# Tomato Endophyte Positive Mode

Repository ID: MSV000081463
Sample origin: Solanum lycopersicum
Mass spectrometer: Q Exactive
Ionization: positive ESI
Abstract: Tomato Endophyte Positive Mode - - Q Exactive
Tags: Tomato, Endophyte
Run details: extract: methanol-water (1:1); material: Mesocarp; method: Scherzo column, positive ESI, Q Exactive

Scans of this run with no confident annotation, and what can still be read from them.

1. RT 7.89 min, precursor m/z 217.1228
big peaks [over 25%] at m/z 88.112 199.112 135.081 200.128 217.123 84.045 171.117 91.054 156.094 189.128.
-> Precursor loses H2O to 199.112, CO to 189.128, CH2O2 to 171.117. Low-mass fragments fit 171.117 C13H15+, 135.081 C9H11O+, 91.054 C7H7+, 88.112 C5H14N+. Commonly read as 91.054 (benzyl or tropylium), though other structures fit.

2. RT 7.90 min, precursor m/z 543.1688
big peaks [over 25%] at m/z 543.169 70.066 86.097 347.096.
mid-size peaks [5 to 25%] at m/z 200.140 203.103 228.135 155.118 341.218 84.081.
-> Low-mass fragments fit 155.118 C8H15N2O+, 86.097 C5H12N+, 84.081 C5H10N+, 70.066 C4H8N+. Commonly read as 86.097 (leucine or isoleucine immonium), 70.066 (proline immonium), though other structures fit.

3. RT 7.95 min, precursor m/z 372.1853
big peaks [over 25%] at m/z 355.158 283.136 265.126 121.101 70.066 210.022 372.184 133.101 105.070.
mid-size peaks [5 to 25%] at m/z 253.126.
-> Precursor loses NH3 to 355.158. Best ion formula, uncertain: C18H30NO5S+. The call may need more than this one scan. Estimated probability 0.62.

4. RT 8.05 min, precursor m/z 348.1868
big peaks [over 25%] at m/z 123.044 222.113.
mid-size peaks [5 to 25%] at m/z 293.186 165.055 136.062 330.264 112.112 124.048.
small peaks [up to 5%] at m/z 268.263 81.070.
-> Low-mass fragments fit 136.062 C5H6N5+, 123.044 C7H7O2+, 112.112 C7H14N+.

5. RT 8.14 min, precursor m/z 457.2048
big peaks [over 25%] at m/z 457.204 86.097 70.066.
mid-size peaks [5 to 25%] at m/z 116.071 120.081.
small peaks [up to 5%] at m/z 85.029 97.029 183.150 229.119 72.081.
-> Low-mass fragments fit 120.081 C8H10N+, 116.071 C5H10NO2+, 86.097 C5H12N+, 85.029 C4H5O2+, 70.066 C4H8N+. Commonly read as 120.081 (phenylalanine immonium), 86.097 (leucine or isoleucine immonium), 70.066 (proline immonium), though other structures fit.

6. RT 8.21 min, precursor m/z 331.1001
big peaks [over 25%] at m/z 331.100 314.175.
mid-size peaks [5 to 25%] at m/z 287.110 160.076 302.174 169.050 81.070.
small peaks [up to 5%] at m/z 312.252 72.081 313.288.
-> Precursor loses CO2 to 287.110. Ion formula C12H20NaO9+; adduct and structure open. This ion alone may not settle the call.

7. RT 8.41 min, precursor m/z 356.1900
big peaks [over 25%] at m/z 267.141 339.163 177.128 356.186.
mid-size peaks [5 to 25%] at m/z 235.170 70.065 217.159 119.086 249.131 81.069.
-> Precursor loses NH3 to 339.163. Best ion formula, uncertain: C17H27N2O6+. What was isolated is the M+1 isotope of that ion. Estimated probability 0.56.

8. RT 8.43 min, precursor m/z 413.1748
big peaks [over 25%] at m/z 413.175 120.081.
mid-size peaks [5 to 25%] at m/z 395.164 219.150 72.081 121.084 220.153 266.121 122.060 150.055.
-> Precursor loses H2O to 395.164. Low-mass fragments fit 122.060 C7H8NO+, 120.081 C8H10N+, 72.081 C4H10N+. Commonly read as 120.081 (phenylalanine immonium), though other structures fit.

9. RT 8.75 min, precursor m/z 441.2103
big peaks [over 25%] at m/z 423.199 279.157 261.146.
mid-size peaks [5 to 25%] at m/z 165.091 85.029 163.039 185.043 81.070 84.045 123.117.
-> Precursor loses H2O to 423.199, C6H10O5 to 279.157, C6H12O6 to 261.146. Main product ions: 423.199 C20H32NaO8+, 279.157 C14H24NaO4+, 261.146 C14H22NaO3+. C20H34NaO9+; most likely C20H34O9 as [M+Na]+. No structure assigned. Estimated probability 0.74.

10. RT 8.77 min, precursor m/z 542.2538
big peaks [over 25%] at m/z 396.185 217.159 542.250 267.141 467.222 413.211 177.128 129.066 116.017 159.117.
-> Precursor loses C2H5NO2 to 467.222, C5H7NO3 to 413.211. Low-mass fragments fit 159.117 C12H15+, 129.066 C5H9N2O2+. Formula candidates: C25H40N3O8S+ (score 0.17, explains 100%). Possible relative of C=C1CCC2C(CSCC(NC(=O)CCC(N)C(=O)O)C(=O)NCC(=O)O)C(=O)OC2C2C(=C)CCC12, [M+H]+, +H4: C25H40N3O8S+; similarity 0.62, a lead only.

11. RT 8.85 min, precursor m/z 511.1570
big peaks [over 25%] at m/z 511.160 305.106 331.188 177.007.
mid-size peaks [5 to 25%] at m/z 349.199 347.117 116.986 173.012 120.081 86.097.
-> Low-mass fragments fit 120.081 C8H10N+, 86.097 C5H12N+. Commonly read as 120.081 (phenylalanine immonium), though other structures fit.

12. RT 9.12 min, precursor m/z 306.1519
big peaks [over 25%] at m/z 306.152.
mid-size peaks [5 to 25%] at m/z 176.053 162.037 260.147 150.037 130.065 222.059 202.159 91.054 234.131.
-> Precursor loses CH2O2 to 260.147. Best ion formula, uncertain: C17H24NO2S+. This ion alone may not settle the call. Estimated probability 0.82.

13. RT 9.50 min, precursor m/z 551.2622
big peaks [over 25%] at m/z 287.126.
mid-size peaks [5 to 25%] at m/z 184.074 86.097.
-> Best ion formula, uncertain: C30H40NaO8+. Estimated probability 0.80.

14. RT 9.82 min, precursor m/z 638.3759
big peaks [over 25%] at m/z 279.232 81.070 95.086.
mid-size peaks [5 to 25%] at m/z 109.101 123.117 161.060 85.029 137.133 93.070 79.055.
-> Assigned ions: 279.232 C18H31O2+, 109.101 C8H13+, 95.086 C7H11+, 81.070 C6H9+. Best ion formula, uncertain: C30H56NO13+. Estimated probability 0.56.
Chance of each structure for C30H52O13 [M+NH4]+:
CC(CCCC=CCC=CCCCCCCCC(=O)O)OC1OC(CO)C(O)C(O)C1OC1OC(CO)C(O)C(O)C1O (22%)
CCCCCC=CCC=CCC(CCCCCC(=O)O)OCC1OC(OC2(CO)OC(CO)C(O)C2O)C(O)C(O)C1O (9%)
O=C(O)CCCCCCCC=CCC=CCCCCCOC1OC(CO)C(O)C(O)C1OC1OC(CO)C(O)C(O)C1O (6%)
other (63%)

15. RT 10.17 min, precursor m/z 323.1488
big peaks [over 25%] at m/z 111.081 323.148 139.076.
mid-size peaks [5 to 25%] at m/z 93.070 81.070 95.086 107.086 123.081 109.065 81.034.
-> Best ion formula, uncertain: C17H23O6+. This ion alone may not settle the call. Estimated probability 0.80.

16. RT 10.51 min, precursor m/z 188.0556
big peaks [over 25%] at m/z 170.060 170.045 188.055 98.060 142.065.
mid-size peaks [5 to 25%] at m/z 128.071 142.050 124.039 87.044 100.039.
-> Precursor loses H2O to 170.045, CH2O2 to 142.050, CH2O2 + H2O to 124.039. Assigned ions: 170.045 C7H8NO4+, 142.050 C6H8NO3+, 124.039 C6H6NO2+, 100.039 C4H6NO2+, 98.060 C5H8NO+, 87.044 C4H7O2+. Best ion formula, uncertain: C7H10NO5+. Possibly formed in the source. Estimated probability 0.90.

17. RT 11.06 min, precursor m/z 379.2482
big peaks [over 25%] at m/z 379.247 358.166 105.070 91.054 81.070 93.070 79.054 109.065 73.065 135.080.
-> Fragments: 105.070 C8H9+, 91.054 C7H7+, 81.070 C6H9+. C22H35O5+; most likely C22H34O5 as [M+H]+. No structure assigned. Estimated probability 0.70.

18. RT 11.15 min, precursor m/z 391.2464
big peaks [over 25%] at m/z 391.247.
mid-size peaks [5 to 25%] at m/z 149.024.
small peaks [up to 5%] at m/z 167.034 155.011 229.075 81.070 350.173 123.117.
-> Main product ions: 167.034 C8H7O4+, 149.024 C8H5O3+, 81.070 C6H9+. Best ion formula, uncertain: C21H36NaO5+. Estimated probability 0.72.

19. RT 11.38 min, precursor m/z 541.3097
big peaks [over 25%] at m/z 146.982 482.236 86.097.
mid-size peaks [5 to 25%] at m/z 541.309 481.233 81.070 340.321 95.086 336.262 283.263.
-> Precursor loses C3H9N to 482.236. Best ion formula, uncertain: C26H48NNaO7P+. What was isolated is the M+1 isotope of that ion. Estimated probability 0.60.

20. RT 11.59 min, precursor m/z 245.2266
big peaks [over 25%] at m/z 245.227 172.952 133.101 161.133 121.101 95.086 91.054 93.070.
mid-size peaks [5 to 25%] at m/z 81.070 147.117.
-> Ion formula C18H29+; adduct and structure open. Estimated probability 1.00.
Chance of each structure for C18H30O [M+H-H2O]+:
octadeca-7,9,12,15-tetraen-6-ol, CCC=CCC=CCC=CC=CC(O)CCCCC (25%)
octadeca-3,6,10,12-tetraen-9-ol, CCC=CCC=CCC(O)C=CC=CCCCCC (6%)
octadeca-4,6,9,12-tetraen-3-ol, CCCCCC=CCC=CCC=CC=CC(O)CC (4%)
other (65%)

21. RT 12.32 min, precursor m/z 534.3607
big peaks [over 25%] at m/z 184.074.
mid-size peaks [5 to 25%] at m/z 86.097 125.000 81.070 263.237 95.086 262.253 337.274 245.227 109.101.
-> Low-mass fragments fit 109.101 C8H13+, 95.086 C7H11+, 86.097 C5H12N+, 81.070 C6H9+. Formula candidates: C34H48NO4+ (score 0.10, explains 94%).

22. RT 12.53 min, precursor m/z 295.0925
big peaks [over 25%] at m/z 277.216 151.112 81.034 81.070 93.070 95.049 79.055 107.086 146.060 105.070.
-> Best ion formula, uncertain: C13H15N2O6+. This scan alone may not settle the call. Estimated probability 0.66.
Chance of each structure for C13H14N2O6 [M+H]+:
Nc1ccccc1C(=O)CC(NC(=O)CC(=O)O)C(=O)O (in silico) (10%)
CC(=O)C(=O)OOC(=O)C(N)CC(=O)c1ccccc1N (6%)
other (84%)

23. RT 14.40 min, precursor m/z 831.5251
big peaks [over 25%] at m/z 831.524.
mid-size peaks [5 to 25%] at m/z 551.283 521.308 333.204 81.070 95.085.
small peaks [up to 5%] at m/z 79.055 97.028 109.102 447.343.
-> Low-mass fragments fit 109.102 C8H13+, 97.028 C5H5O2+, 95.085 C7H11+, 81.070 C6H9+, 79.055 C6H7+.

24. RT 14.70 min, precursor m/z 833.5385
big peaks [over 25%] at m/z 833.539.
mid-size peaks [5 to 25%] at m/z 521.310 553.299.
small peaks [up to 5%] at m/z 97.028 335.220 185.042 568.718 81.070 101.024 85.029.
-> Low-mass fragments fit 101.024 C4H5O3+, 97.028 C5H5O2+, 85.029 C4H5O2+, 81.070 C6H9+.

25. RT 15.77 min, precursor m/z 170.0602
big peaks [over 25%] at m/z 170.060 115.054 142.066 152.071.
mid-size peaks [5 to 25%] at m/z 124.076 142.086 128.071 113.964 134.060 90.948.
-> Precursor loses CO to 142.066. Fragment formulas: 142.066 C10H8N+, 115.054 C9H7+. Ion formula C11H8NO+; adduct and structure open.

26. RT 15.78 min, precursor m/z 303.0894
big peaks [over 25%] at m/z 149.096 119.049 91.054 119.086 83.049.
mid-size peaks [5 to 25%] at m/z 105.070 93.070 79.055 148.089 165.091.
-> Formula candidates: C13H19O6S+ (score 0.79, explains 100%); C16H16ClN2O2+ (score 0.19, explains 96%). The first would be C13H18O6S as [M+H]+. Assuming C13H19O6S+: main product ions: 149.096 C10H13O+, 119.049 C8H7O+.
